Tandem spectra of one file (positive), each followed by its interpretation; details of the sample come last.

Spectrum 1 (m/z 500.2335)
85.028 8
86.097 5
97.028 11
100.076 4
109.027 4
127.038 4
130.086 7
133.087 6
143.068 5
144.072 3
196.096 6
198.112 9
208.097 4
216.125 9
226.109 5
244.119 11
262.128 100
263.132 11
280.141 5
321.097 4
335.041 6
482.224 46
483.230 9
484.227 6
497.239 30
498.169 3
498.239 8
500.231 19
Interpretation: Low-mass fragments fit 130.086 C6H12NO2+, 85.028 C4H5O2+. Eluted at 32 s.

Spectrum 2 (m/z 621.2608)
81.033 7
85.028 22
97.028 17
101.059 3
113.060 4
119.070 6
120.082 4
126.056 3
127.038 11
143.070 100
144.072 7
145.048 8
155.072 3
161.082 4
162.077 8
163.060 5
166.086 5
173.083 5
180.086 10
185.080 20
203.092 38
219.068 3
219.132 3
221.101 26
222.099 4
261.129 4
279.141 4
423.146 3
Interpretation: Low-mass fragments fit 163.060 C6H11O5+, 162.077 C7H8N5+, 143.070 C7H11O3+, 127.038 C6H7O3+, 119.070 C5H11O3+, 97.028 C5H5O2+, 85.028 C4H5O2+, 81.033 C5H5O+. Eluted at 35 s.

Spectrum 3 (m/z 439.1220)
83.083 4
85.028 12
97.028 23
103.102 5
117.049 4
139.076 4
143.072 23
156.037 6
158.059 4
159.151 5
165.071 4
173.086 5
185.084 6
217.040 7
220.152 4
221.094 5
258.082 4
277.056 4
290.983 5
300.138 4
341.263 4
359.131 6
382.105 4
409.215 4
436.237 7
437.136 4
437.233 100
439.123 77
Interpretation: Low-mass fragments fit 97.028 C5H5O2+, 85.028 C4H5O2+. Eluted at 35 s.

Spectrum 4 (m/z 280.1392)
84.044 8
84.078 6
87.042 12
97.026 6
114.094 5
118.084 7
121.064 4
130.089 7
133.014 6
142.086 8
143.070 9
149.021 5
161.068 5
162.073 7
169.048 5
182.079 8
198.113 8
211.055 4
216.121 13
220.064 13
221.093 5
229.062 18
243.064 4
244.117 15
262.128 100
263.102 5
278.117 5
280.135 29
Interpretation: Main product ions: 262.128 C11H20NO6+, 244.117 C11H18NO5+, 143.070 C7H11O3+, 84.044 C4H6NO+. Best ion formula, uncertain: C11H22NO7+. Eluted at 36 s.
Structure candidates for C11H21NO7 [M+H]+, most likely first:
- 14% N-(1-deoxy-fructopyranos-1-yl)-valine betaine, CC(C)C(NCC1(O)OCC(O)C(O)C1O)C(=O)O
- 8% N-(1-Deoxy-1-fructosyl)valine, CC(C)C(NCC1(O)OC(CO)C(O)C1O)C(=O)O
- 6% CC(C)C(NCC(=O)C(O)C(O)C(O)CO)C(=O)O
- 72% none of these

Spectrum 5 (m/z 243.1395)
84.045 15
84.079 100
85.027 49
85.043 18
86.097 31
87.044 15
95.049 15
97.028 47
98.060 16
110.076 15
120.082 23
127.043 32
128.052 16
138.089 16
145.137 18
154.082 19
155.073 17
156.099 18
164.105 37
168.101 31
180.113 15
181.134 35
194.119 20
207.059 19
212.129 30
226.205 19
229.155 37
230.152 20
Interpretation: Low-mass fragments fit 97.028 C5H5O2+, 95.049 C6H7O+, 87.044 C4H7O2+. Eluted at 36 s.

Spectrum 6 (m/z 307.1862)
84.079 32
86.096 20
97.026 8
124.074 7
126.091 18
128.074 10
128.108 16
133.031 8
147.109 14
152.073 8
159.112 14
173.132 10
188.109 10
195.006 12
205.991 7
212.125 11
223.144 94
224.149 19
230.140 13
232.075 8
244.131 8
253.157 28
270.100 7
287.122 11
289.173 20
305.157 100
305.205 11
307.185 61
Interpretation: Best ion formula, uncertain: C13H27N2O6+. This scan alone may not settle the call. Eluted at 37 s.

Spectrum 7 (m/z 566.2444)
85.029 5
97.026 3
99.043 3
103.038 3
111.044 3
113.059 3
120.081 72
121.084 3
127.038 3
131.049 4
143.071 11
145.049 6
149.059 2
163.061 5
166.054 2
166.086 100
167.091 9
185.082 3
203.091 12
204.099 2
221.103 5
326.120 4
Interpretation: Low-mass fragments fit 166.086 C9H12NO2+, 163.061 C7H7N4O+, 145.049 C6H9O4+, 120.081 C8H10N+. Eluted at 39 s.

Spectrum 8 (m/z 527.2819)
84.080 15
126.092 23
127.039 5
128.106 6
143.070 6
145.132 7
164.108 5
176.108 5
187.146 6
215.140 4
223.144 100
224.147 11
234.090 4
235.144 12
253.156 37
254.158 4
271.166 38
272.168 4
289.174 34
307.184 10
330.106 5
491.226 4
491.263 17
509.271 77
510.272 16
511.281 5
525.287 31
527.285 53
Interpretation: Low-mass fragments fit 128.106 C7H14NO+, 84.080 C5H10N+. Eluted at 39 s.

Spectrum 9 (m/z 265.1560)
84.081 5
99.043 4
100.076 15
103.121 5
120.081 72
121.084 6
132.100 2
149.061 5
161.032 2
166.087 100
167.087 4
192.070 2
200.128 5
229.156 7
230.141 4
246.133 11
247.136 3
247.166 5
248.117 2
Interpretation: Peaks explained: 166.087 C9H12NO2+, 120.081 C8H10N+, 100.076 C5H10NO+. Tentatively 2-(5-aminopentanoylamino)-3-phenylpropanoic acid, NCCCCC(=O)NC(Cc1ccccc1)C(=O)O or a related isomer (C14H20N2O3, [M+H]+). Eluted at 41 s.
Structure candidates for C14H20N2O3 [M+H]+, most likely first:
- 24% 2-(5-aminopentanoylamino)-3-phenylpropanoic acid, NCCCCC(=O)NC(Cc1ccccc1)C(=O)O
- 11% 2-(4-aminopentanoylamino)-3-phenylpropanoic acid, CC(N)CCC(=O)NC(Cc1ccccc1)C(=O)O
- 4% 2-[(4-amino-2-methylbutanoyl)amino]-3-phenylpropanoic acid, CC(CCN)C(=O)NC(Cc1ccccc1)C(=O)O
- 61% none of these

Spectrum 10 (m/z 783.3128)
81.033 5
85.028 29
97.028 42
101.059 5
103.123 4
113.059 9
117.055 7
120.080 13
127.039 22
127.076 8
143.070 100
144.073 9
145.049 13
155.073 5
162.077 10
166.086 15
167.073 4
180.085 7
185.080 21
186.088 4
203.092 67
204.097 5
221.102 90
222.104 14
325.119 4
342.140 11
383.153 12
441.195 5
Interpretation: Low-mass fragments fit 162.077 C7H8N5+, 145.049 C6H9O4+, 143.070 C7H11O3+, 127.039 C6H7O3+, 120.080 C8H10N+, 117.055 C5H9O3+, 113.059 C6H9O2+, 85.028 C4H5O2+. Eluted at 44 s.

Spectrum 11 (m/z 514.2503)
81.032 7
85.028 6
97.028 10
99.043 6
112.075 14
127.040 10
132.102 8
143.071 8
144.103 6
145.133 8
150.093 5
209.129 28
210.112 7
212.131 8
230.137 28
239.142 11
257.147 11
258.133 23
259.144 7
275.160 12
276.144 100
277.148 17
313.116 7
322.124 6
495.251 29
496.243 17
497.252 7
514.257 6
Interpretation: Low-mass fragments fit 145.133 C7H17N2O+, 112.075 C6H10NO+, 99.043 C5H7O2+, 97.028 C5H5O2+, 85.028 C4H5O2+. Eluted at 44 s.

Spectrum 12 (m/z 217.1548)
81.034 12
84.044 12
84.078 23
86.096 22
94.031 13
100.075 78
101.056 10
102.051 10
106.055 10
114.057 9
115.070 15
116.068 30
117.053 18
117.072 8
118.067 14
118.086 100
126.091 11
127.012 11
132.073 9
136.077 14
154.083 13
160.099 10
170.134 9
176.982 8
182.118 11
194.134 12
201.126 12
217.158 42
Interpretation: Main product ions: 118.086 C5H12NO2+, 100.075 C5H10NO+, 86.096 C5H12N+, 84.044 C4H6NO+. Ion C10H21N2O3+, likely [M+H]+ of C10H20N2O3; structure open. Eluted at 45 s.

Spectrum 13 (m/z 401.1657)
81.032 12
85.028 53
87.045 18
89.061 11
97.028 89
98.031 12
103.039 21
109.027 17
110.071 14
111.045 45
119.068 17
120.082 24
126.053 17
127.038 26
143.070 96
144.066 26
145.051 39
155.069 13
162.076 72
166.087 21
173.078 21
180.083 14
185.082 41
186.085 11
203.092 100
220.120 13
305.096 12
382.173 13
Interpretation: Low-mass fragments fit 145.051 C7H5N4+, 143.070 C7H11O3+, 110.071 C5H8N3+, 97.028 C5H5O2+, 85.028 C4H5O2+. Eluted at 46 s.

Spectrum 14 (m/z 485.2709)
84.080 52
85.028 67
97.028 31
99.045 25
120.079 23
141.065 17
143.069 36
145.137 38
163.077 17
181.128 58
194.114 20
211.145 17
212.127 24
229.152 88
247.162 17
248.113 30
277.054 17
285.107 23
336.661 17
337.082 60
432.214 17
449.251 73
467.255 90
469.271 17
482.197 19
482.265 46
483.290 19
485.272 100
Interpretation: Low-mass fragments fit 141.065 C6H9N2O2+, 97.028 C5H5O2+, 85.028 C4H5O2+, 84.080 C5H10N+. Eluted at 46 s.

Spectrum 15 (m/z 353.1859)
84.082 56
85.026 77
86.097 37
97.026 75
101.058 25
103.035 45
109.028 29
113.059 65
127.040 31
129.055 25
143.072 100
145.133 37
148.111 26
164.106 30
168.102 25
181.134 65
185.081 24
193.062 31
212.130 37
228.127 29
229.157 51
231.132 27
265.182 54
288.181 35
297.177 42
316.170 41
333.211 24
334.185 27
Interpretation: Low-mass fragments fit 168.102 C9H14NO2+, 164.106 C10H14NO+, 129.055 C6H9O3+, 113.059 C6H9O2+, 109.028 C6H5O2+. Eluted at 47 s.

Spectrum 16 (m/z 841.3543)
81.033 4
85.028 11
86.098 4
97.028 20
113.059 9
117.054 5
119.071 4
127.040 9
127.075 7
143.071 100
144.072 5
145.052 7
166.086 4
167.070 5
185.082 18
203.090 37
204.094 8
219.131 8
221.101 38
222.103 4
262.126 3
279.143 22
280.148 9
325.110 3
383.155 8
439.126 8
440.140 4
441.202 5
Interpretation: Low-mass fragments fit 127.075 C7H11O2+, 117.054 C5H9O3+, 113.059 C6H9O2+, 97.028 C5H5O2+, 85.028 C4H5O2+. Eluted at 47 s.

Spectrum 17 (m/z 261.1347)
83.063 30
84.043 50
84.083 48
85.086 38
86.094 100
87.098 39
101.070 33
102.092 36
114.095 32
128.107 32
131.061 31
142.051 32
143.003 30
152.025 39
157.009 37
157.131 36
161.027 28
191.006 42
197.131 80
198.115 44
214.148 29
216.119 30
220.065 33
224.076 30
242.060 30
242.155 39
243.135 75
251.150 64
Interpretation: Low-mass fragments fit 128.107 C7H14NO+. Eluted at 47 s.

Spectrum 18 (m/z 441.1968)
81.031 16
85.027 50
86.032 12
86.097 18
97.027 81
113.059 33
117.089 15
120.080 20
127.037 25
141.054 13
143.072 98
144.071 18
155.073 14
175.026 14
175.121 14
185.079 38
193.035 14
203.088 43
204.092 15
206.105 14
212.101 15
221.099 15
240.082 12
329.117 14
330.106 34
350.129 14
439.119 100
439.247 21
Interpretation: Neutral losses: C12H20O10 to 117.089. Low-mass fragments fit 141.054 C7H9O3+, 120.080 C8H10N+, 113.059 C6H9O2+, 86.097 C5H12N+. Eluted at 47 s.

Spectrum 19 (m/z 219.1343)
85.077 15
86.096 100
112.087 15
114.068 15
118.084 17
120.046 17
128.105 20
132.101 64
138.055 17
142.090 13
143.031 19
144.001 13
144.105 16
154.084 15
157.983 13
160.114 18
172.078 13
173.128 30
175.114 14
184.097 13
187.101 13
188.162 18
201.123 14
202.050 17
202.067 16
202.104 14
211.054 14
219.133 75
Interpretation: Assigned ions: 201.123 C9H17N2O3+, 184.097 C9H14NO3+, 173.128 C8H17N2O2+, 138.055 C7H8NO2+, 132.101 C6H14NO2+, 86.096 C5H12N+. Ion C9H19N2O4+, likely [M+H]+ of C9H18N2O4; structure open. Eluted at 48 s.

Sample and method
Source: Homo sapiens
Instrument: maXis
Study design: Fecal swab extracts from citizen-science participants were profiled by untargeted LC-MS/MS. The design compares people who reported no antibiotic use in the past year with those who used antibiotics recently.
Sample metadata: material: feces (swab extract); extract: 90% ethanol; method: RP C18 LC-MS/MS positive, maXis qTOF
Dataset: AMG 500 antibiotics 09222016
